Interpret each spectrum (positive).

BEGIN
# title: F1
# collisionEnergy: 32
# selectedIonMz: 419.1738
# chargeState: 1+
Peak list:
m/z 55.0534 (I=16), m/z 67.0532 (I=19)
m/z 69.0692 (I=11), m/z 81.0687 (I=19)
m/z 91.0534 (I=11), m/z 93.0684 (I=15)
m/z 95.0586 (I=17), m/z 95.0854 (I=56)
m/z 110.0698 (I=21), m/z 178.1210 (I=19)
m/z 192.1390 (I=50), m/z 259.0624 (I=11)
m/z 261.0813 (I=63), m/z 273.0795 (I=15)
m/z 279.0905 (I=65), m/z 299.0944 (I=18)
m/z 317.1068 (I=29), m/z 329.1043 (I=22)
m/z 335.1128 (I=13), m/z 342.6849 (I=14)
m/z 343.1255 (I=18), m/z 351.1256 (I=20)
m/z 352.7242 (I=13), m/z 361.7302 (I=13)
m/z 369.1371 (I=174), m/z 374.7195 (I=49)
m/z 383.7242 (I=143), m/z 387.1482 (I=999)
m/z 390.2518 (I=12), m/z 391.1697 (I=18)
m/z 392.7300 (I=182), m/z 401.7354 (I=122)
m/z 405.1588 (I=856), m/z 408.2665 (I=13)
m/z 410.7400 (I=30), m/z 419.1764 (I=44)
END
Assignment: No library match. Formula: undetermined. Mass differences fit CH4O to 387.1482. Low-mass fragments fit 95.0854 C7H11+. The spectrum may be mixed. RT 9.2 min.

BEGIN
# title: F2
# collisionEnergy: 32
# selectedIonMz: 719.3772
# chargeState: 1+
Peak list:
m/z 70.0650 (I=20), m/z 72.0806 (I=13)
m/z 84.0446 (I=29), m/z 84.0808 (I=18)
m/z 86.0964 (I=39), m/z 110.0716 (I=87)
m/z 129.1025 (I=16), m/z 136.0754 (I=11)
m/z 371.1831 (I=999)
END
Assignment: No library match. Candidate ion formulas, none certain: C38H51N6O8+ (100% of fragment height). Low-mass fragments fit 110.0716 C5H8N3+. RT 9.2 min.

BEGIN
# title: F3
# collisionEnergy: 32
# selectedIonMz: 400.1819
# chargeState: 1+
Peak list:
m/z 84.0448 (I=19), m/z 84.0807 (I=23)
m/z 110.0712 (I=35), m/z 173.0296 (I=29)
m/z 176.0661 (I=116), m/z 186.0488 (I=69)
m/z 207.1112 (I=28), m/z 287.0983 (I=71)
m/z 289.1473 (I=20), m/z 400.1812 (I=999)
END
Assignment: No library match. Formula: undetermined. Low-mass fragments fit 110.0712 C5H8N3+, 84.0807 C5H10N+, 84.0448 C4H6NO+. RT 9.2 min.

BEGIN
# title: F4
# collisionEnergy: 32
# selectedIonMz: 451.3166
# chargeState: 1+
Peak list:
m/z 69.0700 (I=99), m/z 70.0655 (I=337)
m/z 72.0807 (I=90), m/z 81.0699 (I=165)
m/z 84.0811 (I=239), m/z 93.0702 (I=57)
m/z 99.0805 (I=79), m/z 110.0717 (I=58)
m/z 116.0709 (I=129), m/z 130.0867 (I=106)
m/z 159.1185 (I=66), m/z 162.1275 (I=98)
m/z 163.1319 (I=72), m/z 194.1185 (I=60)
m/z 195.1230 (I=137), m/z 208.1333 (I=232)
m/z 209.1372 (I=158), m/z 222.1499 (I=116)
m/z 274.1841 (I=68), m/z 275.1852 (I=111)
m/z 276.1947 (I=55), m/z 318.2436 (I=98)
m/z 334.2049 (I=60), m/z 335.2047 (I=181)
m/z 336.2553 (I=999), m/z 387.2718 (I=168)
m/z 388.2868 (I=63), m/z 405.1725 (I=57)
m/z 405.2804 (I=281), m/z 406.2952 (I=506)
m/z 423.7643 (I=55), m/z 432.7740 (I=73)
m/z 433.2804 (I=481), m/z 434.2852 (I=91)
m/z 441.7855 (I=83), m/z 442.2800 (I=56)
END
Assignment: Tentative composition C25H43N2O5+. Estimated probability 0.59. RT 9.3 min.
Assigned peaks: 69.0700 C5H9+; 70.0655 C4H8N+; 72.0807 C4H10N+; 81.0699 C6H9+; 84.0811 C5H10N+; 93.0702 C7H9+; 99.0805 C6H11O+; 116.0709 C5H10NO2+; 130.0867 C6H12NO2+; 162.1275 C11H16N+; 194.1185 C11H16NO2+; 195.1230 C8H19O5+; 208.1333 C12H18NO2+; 222.1499 C13H20NO2+; 275.1852 C14H27O5+; 318.2436 C20H32NO2+; 336.2553 C23H32N2+•; 406.2952 C24H40NO4+ (loss of CH3NO)

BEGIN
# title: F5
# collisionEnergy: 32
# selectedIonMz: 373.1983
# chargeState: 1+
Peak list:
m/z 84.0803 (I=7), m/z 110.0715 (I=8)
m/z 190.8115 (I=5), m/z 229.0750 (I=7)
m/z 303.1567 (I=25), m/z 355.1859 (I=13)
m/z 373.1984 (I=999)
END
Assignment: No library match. Formula: undetermined. Low-mass fragments fit 110.0715 C5H8N3+, 84.0803 C5H10N+. RT 9.3 min.

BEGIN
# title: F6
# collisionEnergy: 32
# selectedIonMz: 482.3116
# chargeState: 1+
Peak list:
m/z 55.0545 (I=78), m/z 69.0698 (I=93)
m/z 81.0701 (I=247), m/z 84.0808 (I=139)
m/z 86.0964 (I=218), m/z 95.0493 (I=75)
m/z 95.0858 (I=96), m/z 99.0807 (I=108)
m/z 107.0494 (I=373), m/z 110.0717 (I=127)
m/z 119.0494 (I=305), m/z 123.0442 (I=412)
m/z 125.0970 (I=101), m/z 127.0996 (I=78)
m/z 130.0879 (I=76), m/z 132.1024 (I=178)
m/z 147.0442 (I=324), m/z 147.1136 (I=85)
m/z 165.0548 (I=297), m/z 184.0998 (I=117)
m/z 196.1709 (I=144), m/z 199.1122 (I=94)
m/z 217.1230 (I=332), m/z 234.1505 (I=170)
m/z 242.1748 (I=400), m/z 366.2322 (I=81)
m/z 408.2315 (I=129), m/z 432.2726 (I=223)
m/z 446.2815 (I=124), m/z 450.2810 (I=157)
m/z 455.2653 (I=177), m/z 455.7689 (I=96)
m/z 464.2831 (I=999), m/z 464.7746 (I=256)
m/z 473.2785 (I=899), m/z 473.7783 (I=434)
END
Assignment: Composition C26H44NO7+; not identified further. A better scan would help confirm this. The spectrum may be mixed. RT 9.3 min.

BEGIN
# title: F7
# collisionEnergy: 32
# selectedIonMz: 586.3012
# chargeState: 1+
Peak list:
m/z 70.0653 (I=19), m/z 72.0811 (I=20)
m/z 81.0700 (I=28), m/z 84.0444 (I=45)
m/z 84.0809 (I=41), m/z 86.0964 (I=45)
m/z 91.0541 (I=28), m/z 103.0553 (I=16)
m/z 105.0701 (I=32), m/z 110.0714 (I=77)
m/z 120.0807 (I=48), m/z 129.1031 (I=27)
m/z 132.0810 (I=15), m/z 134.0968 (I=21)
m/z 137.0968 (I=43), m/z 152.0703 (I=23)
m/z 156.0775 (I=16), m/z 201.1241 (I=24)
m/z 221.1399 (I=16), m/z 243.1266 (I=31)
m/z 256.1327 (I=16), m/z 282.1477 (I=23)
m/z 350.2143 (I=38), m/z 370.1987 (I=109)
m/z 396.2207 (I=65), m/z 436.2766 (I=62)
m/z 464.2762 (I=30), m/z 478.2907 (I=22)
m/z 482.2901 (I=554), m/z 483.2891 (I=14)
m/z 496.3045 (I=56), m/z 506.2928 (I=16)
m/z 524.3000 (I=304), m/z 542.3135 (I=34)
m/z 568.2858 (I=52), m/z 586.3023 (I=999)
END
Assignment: Tentative composition C32H44NO9+. This ion alone may not settle the call. Estimated probability 0.53. RT 9.3 min.
Assigned peaks: 81.0700 C6H9+; 84.0444 C4H6NO+; 84.0809 C5H10N+; 86.0964 C5H12N+; 91.0541 C7H7+; 105.0701 C8H9+; 120.0807 C8H10N+; 137.0968 C9H13O+; 152.0703 C8H10NO2+; 370.1987 C19H30O7+•; 482.2901 C29H40NO5+; 496.3045 C30H42NO5+ (loss of C2H2O4); 524.3000 C31H42NO6+ (loss of CH2O3); 542.3135 C31H44NO7+ (loss of CO2); 586.3023 C32H44NO9+ precursor

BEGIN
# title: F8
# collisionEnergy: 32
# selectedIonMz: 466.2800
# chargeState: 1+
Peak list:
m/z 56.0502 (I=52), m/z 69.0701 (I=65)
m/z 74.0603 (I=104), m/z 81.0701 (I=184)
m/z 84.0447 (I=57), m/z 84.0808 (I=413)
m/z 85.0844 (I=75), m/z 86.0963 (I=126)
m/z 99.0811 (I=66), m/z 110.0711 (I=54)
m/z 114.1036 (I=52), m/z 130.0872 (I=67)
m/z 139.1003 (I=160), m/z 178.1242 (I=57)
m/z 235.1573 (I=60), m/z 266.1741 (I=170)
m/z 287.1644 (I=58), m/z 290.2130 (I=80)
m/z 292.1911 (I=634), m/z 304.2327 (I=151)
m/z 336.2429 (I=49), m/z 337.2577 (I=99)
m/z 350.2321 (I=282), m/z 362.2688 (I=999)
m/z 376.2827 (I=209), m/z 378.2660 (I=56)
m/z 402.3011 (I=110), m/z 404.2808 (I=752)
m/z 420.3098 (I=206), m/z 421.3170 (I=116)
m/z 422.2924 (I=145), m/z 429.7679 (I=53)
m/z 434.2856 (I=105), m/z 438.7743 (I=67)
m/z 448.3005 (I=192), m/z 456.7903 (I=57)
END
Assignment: Tentative composition C25H40NO7+. Estimated probability 0.59. The spectrum may be mixed. RT 9.4 min.
Assigned peaks: 56.0502 C3H6N+; 69.0701 C5H9+; 74.0603 C3H8NO+; 81.0701 C6H9+; 84.0447 C4H6NO+; 84.0808 C5H10N+; 86.0963 C5H12N+; 99.0811 C6H11O+; 130.0872 C6H12NO2+; 287.1644 C18H23O3+; 292.1911 C17H26NO3+; 350.2321 C20H32NO4+; 362.2688 C22H36NO3+; 404.2808 C24H38NO4+ (loss of CH2O3)

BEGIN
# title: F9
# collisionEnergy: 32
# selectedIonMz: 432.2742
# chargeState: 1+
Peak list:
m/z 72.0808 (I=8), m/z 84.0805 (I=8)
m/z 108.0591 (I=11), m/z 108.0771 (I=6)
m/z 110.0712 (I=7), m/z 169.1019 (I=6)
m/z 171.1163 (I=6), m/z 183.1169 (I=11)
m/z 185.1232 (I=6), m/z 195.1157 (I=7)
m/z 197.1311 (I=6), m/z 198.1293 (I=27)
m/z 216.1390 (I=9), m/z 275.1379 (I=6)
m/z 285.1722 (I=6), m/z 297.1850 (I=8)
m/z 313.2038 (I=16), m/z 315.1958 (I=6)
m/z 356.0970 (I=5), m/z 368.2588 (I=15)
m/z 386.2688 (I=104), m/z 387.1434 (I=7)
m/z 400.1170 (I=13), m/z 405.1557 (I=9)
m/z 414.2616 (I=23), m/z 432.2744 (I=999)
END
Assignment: Tentative composition C25H38NO5+. Estimated probability 0.83. RT 9.5 min.
Assigned peaks: 72.0808 C4H10N+; 84.0805 C5H10N+; 169.1019 C13H13+; 171.1163 C13H15+; 183.1169 C14H15+; 216.1390 C14H18NO+; 297.1850 C20H25O2+; 313.2038 C20H27NO2+•; 315.1958 C20H27O3+; 368.2588 C24H34NO2+ (loss of CH2O2 + H2O); 386.2688 C24H36NO3+ (loss of CH2O2); 432.2744 C25H38NO5+ precursor

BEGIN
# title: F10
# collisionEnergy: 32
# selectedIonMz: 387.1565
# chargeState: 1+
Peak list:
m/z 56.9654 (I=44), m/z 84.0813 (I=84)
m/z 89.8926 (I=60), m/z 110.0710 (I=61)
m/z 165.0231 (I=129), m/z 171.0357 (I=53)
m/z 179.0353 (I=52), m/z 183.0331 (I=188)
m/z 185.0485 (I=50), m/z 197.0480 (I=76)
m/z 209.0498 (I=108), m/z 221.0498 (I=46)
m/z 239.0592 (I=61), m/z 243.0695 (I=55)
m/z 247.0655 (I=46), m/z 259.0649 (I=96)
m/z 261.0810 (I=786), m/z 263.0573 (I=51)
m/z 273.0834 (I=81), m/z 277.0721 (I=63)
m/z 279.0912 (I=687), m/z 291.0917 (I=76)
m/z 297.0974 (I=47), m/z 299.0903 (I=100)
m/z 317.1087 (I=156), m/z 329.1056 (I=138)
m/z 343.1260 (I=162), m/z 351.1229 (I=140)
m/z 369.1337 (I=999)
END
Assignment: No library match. Formula: undetermined. Low-mass fragments fit 110.0710 C5H8N3+, 84.0813 C5H10N+. The spectrum may be mixed. RT 9.5 min.

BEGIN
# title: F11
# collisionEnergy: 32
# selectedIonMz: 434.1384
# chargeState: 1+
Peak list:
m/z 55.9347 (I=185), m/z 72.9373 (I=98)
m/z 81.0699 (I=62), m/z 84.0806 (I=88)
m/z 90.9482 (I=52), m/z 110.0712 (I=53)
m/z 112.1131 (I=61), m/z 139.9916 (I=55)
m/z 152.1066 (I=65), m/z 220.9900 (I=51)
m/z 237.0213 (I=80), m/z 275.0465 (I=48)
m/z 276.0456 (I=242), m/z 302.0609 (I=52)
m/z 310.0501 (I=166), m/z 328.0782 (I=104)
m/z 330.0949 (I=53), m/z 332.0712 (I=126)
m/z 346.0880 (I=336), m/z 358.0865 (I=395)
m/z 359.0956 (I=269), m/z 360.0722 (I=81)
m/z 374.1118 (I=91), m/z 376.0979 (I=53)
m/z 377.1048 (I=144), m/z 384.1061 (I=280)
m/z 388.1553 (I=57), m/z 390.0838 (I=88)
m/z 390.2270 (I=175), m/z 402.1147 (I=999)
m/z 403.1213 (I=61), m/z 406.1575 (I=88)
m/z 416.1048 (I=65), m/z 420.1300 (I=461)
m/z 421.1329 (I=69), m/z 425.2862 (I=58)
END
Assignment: Reads as iron adduct ion (FeC18H33NO5Cl+). Estimated probability 0.65. RT 9.5 min.

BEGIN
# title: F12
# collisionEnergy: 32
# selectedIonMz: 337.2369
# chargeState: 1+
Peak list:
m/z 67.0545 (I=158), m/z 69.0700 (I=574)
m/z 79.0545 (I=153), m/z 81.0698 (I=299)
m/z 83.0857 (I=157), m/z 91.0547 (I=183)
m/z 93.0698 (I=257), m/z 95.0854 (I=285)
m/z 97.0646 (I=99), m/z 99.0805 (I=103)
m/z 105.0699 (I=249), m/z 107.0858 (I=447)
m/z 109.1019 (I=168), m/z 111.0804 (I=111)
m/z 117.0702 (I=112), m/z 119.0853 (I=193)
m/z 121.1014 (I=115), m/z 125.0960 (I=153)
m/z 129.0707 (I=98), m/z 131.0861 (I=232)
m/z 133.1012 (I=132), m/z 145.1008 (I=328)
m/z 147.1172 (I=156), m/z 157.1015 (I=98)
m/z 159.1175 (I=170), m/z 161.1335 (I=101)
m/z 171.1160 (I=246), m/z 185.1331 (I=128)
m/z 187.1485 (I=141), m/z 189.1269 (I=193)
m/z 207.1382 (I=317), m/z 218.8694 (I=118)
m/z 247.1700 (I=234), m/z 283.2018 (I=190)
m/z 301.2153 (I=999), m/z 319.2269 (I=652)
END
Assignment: Composition C20H33O4+; not identified further. Estimated probability 1.00. RT 9.6 min.
Assigned peaks: 67.0545 C5H7+; 69.0700 C5H9+; 79.0545 C6H7+; 81.0698 C6H9+; 83.0857 C6H11+; 91.0547 C7H7+; 93.0698 C7H9+; 95.0854 C7H11+; 97.0646 C6H9O+; 99.0805 C6H11O+; 105.0699 C8H9+; 107.0858 C8H11+; 109.1019 C8H13+; 111.0804 C7H11O+; 117.0702 C9H9+; 119.0853 C9H11+; 121.1014 C9H13+; 125.0960 C8H13O+; 129.0707 C10H9+; 131.0861 C10H11+; 133.1012 C10H13+; 145.1008 C11H13+; 147.1172 C11H15+; 157.1015 C12H13+; 159.1175 C12H15+; 161.1335 C12H17+; 171.1160 C13H15+; 185.1331 C14H17+; 187.1485 C14H19+; 189.1269 C13H17O+; 207.1382 C13H19O2+; 247.1700 C16H23O2+ (loss of C4H10O2); 319.2269 C20H31O3+ (loss of H2O)

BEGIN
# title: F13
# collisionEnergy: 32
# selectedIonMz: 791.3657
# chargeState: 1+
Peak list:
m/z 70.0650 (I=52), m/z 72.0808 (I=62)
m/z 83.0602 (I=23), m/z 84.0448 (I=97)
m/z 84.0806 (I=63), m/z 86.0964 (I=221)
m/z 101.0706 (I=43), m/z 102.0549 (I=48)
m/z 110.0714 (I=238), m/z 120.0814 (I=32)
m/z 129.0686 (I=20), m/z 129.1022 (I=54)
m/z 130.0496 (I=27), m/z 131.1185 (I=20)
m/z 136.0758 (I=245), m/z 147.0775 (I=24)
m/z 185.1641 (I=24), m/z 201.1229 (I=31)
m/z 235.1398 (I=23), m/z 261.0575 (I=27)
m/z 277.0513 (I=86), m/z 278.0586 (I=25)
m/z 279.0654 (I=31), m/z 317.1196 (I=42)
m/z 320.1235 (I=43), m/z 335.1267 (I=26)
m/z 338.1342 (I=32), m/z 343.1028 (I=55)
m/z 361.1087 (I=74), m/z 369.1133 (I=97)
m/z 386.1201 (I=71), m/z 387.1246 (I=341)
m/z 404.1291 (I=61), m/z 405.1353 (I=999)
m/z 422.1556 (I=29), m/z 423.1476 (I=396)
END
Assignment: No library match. Formula: undetermined. Low-mass fragments fit 136.0758 C8H10NO+, 129.1022 C6H13N2O+, 110.0714 C5H8N3+, 86.0964 C5H12N+, 84.0806 C5H10N+, 84.0448 C4H6NO+, 72.0808 C4H10N+, 70.0650 C4H8N+. RT 9.6 min.

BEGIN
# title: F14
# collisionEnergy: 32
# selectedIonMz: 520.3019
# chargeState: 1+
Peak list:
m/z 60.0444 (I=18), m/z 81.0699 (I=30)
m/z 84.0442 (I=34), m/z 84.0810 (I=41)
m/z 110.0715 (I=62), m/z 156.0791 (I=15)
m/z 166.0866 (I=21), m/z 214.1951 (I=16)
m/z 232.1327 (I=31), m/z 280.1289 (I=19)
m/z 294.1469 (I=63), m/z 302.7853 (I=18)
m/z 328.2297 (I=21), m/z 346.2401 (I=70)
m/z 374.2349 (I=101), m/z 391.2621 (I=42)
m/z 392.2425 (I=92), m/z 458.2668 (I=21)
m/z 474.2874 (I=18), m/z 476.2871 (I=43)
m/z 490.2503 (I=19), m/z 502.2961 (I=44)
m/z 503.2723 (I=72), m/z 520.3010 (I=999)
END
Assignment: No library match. Formula: undetermined. Low-mass fragments fit 166.0866 C9H12NO2+, 110.0715 C5H8N3+, 84.0810 C5H10N+, 84.0442 C4H6NO+, 81.0699 C6H9+, 60.0444 C2H6NO+. RT 9.6 min.

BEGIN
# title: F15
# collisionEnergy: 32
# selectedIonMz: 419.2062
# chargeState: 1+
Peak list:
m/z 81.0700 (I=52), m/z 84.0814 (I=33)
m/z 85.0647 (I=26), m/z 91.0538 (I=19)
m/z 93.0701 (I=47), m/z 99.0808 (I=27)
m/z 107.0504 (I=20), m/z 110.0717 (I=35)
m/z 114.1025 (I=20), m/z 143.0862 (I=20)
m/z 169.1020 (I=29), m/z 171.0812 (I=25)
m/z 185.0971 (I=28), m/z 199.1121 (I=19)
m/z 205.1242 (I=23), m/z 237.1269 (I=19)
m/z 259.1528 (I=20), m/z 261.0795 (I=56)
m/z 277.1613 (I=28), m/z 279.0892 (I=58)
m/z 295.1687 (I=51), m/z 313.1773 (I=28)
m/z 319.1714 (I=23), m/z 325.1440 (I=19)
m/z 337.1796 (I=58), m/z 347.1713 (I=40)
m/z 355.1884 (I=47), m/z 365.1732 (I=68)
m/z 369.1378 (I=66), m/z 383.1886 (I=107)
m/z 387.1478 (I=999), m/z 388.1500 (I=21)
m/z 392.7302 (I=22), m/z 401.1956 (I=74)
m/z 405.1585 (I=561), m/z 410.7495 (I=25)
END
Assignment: Tentative composition C23H31O7+. Some main peaks are unassigned, so the spectrum may be mixed. RT 9.6 min.

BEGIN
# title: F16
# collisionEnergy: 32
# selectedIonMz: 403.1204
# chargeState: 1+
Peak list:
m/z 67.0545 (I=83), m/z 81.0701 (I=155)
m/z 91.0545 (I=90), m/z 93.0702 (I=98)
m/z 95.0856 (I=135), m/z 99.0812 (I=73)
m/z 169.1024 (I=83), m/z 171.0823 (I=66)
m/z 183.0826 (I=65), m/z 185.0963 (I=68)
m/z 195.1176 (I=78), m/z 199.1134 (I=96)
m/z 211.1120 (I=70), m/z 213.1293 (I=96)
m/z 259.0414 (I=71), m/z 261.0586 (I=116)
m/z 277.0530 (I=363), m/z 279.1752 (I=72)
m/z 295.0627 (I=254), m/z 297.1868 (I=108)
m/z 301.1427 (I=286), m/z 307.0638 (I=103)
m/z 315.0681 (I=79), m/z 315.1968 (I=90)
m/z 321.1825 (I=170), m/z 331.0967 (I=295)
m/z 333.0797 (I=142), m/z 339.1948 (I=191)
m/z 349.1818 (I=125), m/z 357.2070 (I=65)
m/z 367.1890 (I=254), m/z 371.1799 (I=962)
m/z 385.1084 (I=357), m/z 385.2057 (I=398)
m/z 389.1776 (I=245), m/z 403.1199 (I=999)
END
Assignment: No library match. Formula: undetermined. Low-mass fragments fit 95.0856 C7H11+, 93.0702 C7H9+, 91.0545 C7H7+, 81.0701 C6H9+, 67.0545 C5H7+. The spectrum may be mixed. RT 9.6 min.

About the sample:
Organism: Homo sapiens
MS platform: Thermo Q Exactive HF-X Orbitrap
Preparation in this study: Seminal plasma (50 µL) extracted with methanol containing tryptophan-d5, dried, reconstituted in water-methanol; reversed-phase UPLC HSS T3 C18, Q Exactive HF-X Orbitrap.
Clinical group: low semen quality
Material: seminal plasma
Birth outcome: Not-live birth
This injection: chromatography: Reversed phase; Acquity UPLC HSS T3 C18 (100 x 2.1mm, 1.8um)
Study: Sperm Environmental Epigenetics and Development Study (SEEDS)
